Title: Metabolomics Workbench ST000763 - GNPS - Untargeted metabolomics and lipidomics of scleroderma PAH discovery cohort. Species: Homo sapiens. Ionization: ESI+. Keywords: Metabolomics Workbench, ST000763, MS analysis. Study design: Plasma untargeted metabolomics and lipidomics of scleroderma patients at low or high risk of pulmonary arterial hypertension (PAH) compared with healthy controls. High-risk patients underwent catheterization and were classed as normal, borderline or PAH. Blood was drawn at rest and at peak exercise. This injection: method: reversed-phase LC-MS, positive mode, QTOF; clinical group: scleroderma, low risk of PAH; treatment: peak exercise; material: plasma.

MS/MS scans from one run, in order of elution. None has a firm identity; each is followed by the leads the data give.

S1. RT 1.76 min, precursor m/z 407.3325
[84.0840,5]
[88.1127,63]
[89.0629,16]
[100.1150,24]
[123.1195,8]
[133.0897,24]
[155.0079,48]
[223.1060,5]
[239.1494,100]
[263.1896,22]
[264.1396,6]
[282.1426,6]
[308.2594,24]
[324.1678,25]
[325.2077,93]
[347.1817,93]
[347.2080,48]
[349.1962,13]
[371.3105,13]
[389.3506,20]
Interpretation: Precursor loses 2 H2O to 371.3105. Small ions: 88.1127 C5H14N+.

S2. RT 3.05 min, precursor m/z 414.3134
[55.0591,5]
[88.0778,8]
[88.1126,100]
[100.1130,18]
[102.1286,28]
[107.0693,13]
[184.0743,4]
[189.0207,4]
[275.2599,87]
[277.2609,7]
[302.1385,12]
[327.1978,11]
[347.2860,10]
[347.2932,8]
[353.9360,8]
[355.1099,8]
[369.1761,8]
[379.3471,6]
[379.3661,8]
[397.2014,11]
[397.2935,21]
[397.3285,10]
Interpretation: Small ions: 102.1286 C6H16N+, 100.1130 C6H14N+, 88.1126 C5H14N+. Tentative formulas, best first: C23H45NO3P+, score 0.16; C30H40N+, score 0.16.

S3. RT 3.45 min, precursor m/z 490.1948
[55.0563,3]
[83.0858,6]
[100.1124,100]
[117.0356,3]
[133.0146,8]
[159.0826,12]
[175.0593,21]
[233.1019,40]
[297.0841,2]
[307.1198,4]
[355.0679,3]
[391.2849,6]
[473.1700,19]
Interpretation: Precursor loses NH3 to 473.1700. Small ions: 100.1124 C6H14N+, 83.0858 C6H11+.
